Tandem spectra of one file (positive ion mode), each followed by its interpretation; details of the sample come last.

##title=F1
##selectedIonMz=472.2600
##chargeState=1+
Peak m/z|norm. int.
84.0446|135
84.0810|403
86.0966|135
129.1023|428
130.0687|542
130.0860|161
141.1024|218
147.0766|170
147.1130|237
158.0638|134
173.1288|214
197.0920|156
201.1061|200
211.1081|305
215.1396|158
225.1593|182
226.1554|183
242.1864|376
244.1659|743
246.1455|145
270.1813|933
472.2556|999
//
By mass alone: 173.1288 C8H17N2O2+, 147.1130 C6H15N2O2+, 147.0766 C5H11N2O3+, 141.1024 C7H13N2O+, 129.1023 C6H13N2O+, 86.0966 C5H12N+, 84.0810 C5H10N+, 84.0446 C4H6NO+. No confident formula. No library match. Elutes at 0.6 min.

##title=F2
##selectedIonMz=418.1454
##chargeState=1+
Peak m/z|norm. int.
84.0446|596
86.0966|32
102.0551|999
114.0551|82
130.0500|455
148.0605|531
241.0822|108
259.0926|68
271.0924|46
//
C16H24N3O10+; most likely C16H23N3O10 as [M+H]+. No structure assigned. Elutes at 0.6 min.
Fragment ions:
- m/z 84.0446 C4H6NO+
- m/z 102.0551 C4H8NO2+
- m/z 114.0551 C5H8NO2+
- m/z 130.0500 C5H8NO3+
- m/z 148.0605 C5H10NO4+
- m/z 241.0822 C10H13N2O5+ (loss of C6H11NO5)
- m/z 259.0926 C10H15N2O6+ (loss of C6H9NO4)
- m/z 271.0924 C11H15N2O6+ (loss of C5H9NO4)

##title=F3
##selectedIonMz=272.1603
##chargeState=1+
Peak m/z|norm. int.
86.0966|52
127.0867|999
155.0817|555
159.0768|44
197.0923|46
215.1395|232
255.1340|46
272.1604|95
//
[M+H]+ of C12H21N3O4; probably Gly-Pro-Val, CC(C)C(NC(=O)C1CCCN1C(=O)CN)C(=O)O or a near isomer. Likely class: Polypeptides. Elutes at 0.5 min.
Fragment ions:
- m/z 86.0966 C5H12N+ (loss of C7H10N2O4)
- m/z 127.0867 C6H11N2O+ (loss of C6H11NO3)
- m/z 155.0817 C7H11N2O2+ (loss of C5H11NO2)
- m/z 159.0768 C6H11N2O3+ (loss of C6H11NO)
- m/z 197.0923 C9H13N2O3+ (loss of C3H9NO)
- m/z 215.1395 C10H19N2O3+ (loss of C2H3NO)
- m/z 255.1340 C12H19N2O4+ (loss of NH3)
- m/z 272.1604 C12H22N3O4+ (precursor)
Ranked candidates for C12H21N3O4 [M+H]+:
- Gly-Pro-Val, CC(C)C(NC(=O)C1CCCN1C(=O)CN)C(=O)O: 74%
- other: 26%

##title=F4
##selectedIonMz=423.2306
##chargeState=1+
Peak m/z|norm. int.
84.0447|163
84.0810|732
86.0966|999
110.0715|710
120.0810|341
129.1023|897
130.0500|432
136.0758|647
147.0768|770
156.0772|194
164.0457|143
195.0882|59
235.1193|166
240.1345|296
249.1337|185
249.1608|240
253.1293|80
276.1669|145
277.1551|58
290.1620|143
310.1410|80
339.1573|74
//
By mass alone: 147.0768 C5H11N2O3+, 136.0758 C8H10NO+, 130.0500 C5H8NO3+, 129.1023 C6H13N2O+, 120.0810 C8H10N+, 110.0715 C5H8N3+, 86.0966 C5H12N+, 84.0810 C5H10N+, 84.0447 C4H6NO+. No confident formula. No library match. Elutes at 0.7 min.

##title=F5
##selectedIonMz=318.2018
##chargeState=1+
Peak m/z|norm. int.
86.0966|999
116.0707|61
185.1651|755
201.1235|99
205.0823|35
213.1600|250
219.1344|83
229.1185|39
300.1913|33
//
[M+H]+ of C14H27N3O5; a weak lead is Ile-Ser-Val, CCC(C)C(N)C(=O)NC(CO)C(=O)NC(C(=O)O)C(C)C or something close to it. Elutes at 0.5 min.
Fragment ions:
- m/z 86.0966 C5H12N+
- m/z 116.0707 C5H10NO2+
- m/z 185.1651 C10H21N2O+ (loss of C4H7NO4)
- m/z 201.1235 C9H17N2O3+ (loss of C5H11NO2)
- m/z 213.1600 C11H21N2O2+ (loss of C3H7NO3)
- m/z 219.1344 C9H19N2O4+ (loss of C5H9NO)

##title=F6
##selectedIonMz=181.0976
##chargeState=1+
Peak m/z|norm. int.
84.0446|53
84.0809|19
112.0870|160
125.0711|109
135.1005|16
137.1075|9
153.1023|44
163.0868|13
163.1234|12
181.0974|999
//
Ion formula C9H13N2O2+; adduct and structure open. May be an in-source fragment. Elutes at 0.6 min.
Fragment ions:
- m/z 84.0446 C4H6NO+ (loss of C5H7NO)
- m/z 84.0809 C5H10N+ (loss of C4H3NO2)
- m/z 125.0711 C6H9N2O+ (loss of C3H4O)
- m/z 137.1075 C8H13N2+ (loss of CO2)
- m/z 153.1023 C8H13N2O+ (loss of CO)
- m/z 163.0868 C9H11N2O+ (loss of H2O)
- m/z 181.0974 C9H13N2O2+ (precursor)

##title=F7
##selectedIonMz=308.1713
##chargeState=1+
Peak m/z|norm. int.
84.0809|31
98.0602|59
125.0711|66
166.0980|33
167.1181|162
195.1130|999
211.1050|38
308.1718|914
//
C14H22N5O3+; most likely C14H21N5O3 as [M+H]+. No structure assigned. Elutes at 0.6 min.
Fragment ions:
- m/z 98.0602 C5H8NO+
- m/z 125.0711 C6H9N2O+ (loss of C8H13N3O2)
- m/z 167.1181 C9H15N2O+ (loss of C5H7N3O2)
- m/z 195.1130 C10H15N2O2+ (loss of C4H7N3O)
- m/z 308.1718 C14H22N5O3+ (precursor)

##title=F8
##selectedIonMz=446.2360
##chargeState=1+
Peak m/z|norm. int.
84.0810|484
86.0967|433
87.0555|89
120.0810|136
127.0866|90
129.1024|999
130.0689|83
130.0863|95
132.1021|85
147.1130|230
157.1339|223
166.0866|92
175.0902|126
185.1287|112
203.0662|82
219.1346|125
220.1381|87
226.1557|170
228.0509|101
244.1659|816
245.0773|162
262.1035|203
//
By mass alone: 157.1339 C8H17N2O+, 147.1130 C6H15N2O2+, 132.1021 C6H14NO2+, 130.0863 C6H12NO2+, 129.1024 C6H13N2O+, 127.0866 C6H11N2O+, 120.0810 C8H10N+, 87.0555 C3H7N2O+, 86.0967 C5H12N+, 84.0810 C5H10N+. No confident formula. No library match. Elutes at 0.6 min.

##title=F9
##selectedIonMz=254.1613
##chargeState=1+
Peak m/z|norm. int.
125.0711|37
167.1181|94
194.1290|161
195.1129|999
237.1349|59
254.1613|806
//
[M+H]+ of C11H19N5O2; a weak lead is Verpacamide A, NC(N)=NCCCC1NC(=O)C2CCCN2C1=O or something close to it. Likely class: Carboxylic acids and derivatives. Elutes at 0.5 min.
Fragment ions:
- m/z 167.1181 C9H15N2O+ (loss of C2H5N3O)
- m/z 194.1290 C10H16N3O+ (loss of CH4N2O)
- m/z 195.1129 C10H15N2O2+ (loss of CH5N3)
- m/z 237.1349 C11H17N4O2+ (loss of NH3)
- m/z 254.1613 C11H20N5O2+ (precursor)
Ranked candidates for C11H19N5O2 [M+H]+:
- Verpacamide A, NC(N)=NCCCC1NC(=O)C2CCCN2C1=O: 60%
- other: 40%

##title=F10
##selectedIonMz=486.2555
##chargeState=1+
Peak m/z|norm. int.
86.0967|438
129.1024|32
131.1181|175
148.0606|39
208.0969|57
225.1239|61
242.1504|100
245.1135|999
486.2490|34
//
Ion formula probably C21H36N5O8+. Elutes at 0.7 min.
Fragment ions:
- m/z 86.0967 C5H12N+
- m/z 131.1181 C6H15N2O+
- m/z 208.0969 C11H14NO3+
- m/z 225.1239 C11H17N2O3+
- m/z 242.1504 C11H20N3O3+
- m/z 245.1135 C10H17N2O5+

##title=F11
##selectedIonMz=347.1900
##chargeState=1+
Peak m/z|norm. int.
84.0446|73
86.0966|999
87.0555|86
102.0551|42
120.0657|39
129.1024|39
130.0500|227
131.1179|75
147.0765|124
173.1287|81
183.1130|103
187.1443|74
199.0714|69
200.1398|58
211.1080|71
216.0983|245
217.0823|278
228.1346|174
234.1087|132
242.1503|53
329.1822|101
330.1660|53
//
By mass alone: 173.1287 C8H17N2O2+, 147.0765 C5H11N2O3+, 131.1179 C6H15N2O+, 130.0500 C5H8NO3+, 87.0555 C3H7N2O+, 86.0966 C5H12N+, 84.0446 C4H6NO+. No confident formula. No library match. Elutes at 0.5 min.

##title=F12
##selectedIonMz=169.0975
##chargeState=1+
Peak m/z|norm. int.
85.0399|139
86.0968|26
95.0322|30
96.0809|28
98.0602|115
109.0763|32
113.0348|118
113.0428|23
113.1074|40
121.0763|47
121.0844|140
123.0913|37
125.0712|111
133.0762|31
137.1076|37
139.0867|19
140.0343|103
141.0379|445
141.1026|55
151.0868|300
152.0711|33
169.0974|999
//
C8H13N2O2+; most likely C8H12N2O2 as [M+H]+. No structure assigned. Elutes at 0.7 min.
Fragment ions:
- m/z 85.0399 C3H5N2O+ (loss of C5H8O)
- m/z 86.0968 C5H12N+ (loss of C3HNO2)
- m/z 96.0809 C6H10N+ (loss of C2H3NO2)
- m/z 98.0602 C5H8NO+ (loss of C3H5NO)
- m/z 109.0763 C6H9N2+ (loss of C2H4O2)
- m/z 113.0348 C4H5N2O2+ (loss of C4H8)
- m/z 113.1074 C6H13N2+ (loss of C2O2)
- m/z 121.0763 C7H9N2+ (loss of CH4O2)
- m/z 125.0712 C6H9N2O+ (loss of C2H4O)
- m/z 133.0762 C8H9N2+ (loss of 2 H2O)
- m/z 139.0867 C7H11N2O+ (loss of CH2O)
- m/z 141.1026 C7H13N2O+ (loss of CO)
- m/z 151.0868 C8H11N2O+ (loss of H2O)
- m/z 152.0711 C8H10NO2+ (loss of NH3)
- m/z 169.0974 C8H13N2O2+ (precursor)

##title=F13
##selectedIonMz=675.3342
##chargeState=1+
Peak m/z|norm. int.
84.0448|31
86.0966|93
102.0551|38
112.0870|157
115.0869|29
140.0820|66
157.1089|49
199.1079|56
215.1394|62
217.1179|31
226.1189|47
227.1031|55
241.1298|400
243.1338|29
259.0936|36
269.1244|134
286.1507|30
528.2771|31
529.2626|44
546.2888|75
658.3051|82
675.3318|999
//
C27H47N8O12+; most likely C27H46N8O12 as [M+H]+. No structure assigned. Elutes at 0.6 min.
Fragment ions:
- m/z 84.0448 C4H6NO+
- m/z 86.0966 C5H12N+
- m/z 102.0551 C4H8NO2+
- m/z 112.0870 C5H10N3+
- m/z 115.0869 C5H11N2O+
- m/z 140.0820 C6H10N3O+
- m/z 157.1089 C6H13N4O+
- m/z 199.1079 C9H15N2O3+
- m/z 215.1394 C10H19N2O3+
- m/z 217.1179 C9H17N2O4+
- m/z 226.1189 C10H16N3O3+
- m/z 241.1298 C10H17N4O3+
- m/z 546.2888 C22H40N7O9+ (loss of C5H7NO3)
- m/z 658.3051 C27H44N7O12+ (loss of NH3)
- m/z 675.3318 C27H47N8O12+ (precursor)
Ranked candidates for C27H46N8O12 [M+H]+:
- CCC(C)C(NC(=O)C(CCC(=O)O)NC(=O)C(N)CCCNC(=N)N)C(=O)NC(CCC(=O)O)C(=O)NC(CCC(=O)O)C(=O)O (in silico): 9%
- CC(C)CC(NC(=O)C(CCC(=O)O)NC(=O)C(N)CCCN=C(N)N)C(=O)NC(CCC(=O)O)C(=O)NC(CCC(=O)O)C(=O)O: 8%
- other: 83%

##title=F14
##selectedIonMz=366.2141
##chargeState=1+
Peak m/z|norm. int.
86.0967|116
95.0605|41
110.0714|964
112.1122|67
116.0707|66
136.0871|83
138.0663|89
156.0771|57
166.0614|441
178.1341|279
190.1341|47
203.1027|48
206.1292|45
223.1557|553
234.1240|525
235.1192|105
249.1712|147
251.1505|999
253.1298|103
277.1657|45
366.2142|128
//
[M+H]+ of C17H27N5O4; a weak lead is CC(C)CC(N)C(=O)NC(Cc1cnc[nH]1)C(=O)N1CCCC1C(=O)O or something close to it. Elutes at 0.6 min.
Fragment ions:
- m/z 86.0967 C5H12N+
- m/z 95.0605 C5H7N2+
- m/z 110.0714 C5H8N3+
- m/z 112.1122 C7H14N+
- m/z 116.0707 C5H10NO2+
- m/z 136.0871 C7H10N3+
- m/z 138.0663 C6H8N3O+
- m/z 156.0771 C6H10N3O2+
- m/z 166.0614 C7H8N3O2+
- m/z 178.1341 C10H16N3+ (loss of C7H12N2O4)
- m/z 190.1341 C11H16N3+ (loss of C6H12N2O4)
- m/z 203.1027 C8H15N2O4+ (loss of C9H13N3)
- m/z 206.1292 C11H16N3O+ (loss of C6H12N2O3)
- m/z 223.1557 C11H19N4O+ (loss of C6H9NO3)
- m/z 234.1240 C12H16N3O2+ (loss of C5H12N2O2)
- m/z 235.1192 C11H15N4O2+ (loss of C6H13NO2)
- m/z 249.1712 C13H21N4O+ (loss of C4H7NO3)
- m/z 251.1505 C12H19N4O2+ (loss of C5H9NO2)
- m/z 253.1298 C11H17N4O3+ (loss of C6H11NO)
- m/z 277.1657 C14H21N4O2+ (loss of C3H7NO2)
- m/z 366.2142 C17H28N5O4+ (precursor)
Ranked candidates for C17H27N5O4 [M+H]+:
- CC(C)CC(N)C(=O)NC(Cc1cnc[nH]1)C(=O)N1CCCC1C(=O)O: 39%
- CCC(C)C(N)C(=O)NC(Cc1cnc[nH]1)C(=O)N1CCCC1C(=O)O: 17%
- other: 44%

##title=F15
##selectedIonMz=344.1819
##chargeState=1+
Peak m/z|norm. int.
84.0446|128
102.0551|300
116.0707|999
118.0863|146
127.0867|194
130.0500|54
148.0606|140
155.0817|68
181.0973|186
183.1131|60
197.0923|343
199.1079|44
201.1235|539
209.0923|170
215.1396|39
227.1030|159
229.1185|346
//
[M+H]+ of C15H25N3O6; probably Glu-Val-Pro, CC(C)C(NC(=O)C(N)CCC(=O)O)C(=O)N1CCCC1C(=O)O or a near isomer. Likely class: Carboxylic acids and derivatives. Elutes at 0.6 min.
Fragment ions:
- m/z 84.0446 C4H6NO+
- m/z 102.0551 C4H8NO2+
- m/z 116.0707 C5H10NO2+
- m/z 118.0863 C5H12NO2+
- m/z 127.0867 C6H11N2O+
- m/z 130.0500 C5H8NO3+
- m/z 148.0606 C5H10NO4+ (loss of C10H16N2O2)
- m/z 155.0817 C7H11N2O2+ (loss of C8H15NO4)
- m/z 181.0973 C9H13N2O2+ (loss of C6H13NO4)
- m/z 183.1131 C9H15N2O2+ (loss of C6H11NO4)
- m/z 197.0923 C9H13N2O3+ (loss of C6H13NO3)
- m/z 199.1079 C9H15N2O3+ (loss of C6H11NO3)
- m/z 201.1235 C9H17N2O3+ (loss of C6H9NO3)
- m/z 209.0923 C10H13N2O3+ (loss of C5H13NO3)
- m/z 227.1030 C10H15N2O4+ (loss of C5H11NO2)
- m/z 229.1185 C10H17N2O4+ (loss of C5H9NO2)
Ranked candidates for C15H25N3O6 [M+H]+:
- Glu-Val-Pro, CC(C)C(NC(=O)C(N)CCC(=O)O)C(=O)N1CCCC1C(=O)O: 70%
- other: 30%

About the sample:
Sample origin: Bacillus cereus
Mass spectrometer: Q Exactive
Preparation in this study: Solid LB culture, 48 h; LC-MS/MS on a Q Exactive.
Sample: time: 48 h; strain: AH187; medium: LB agar
Dataset: Baccereus
Keywords: Bacillus cereus mutants
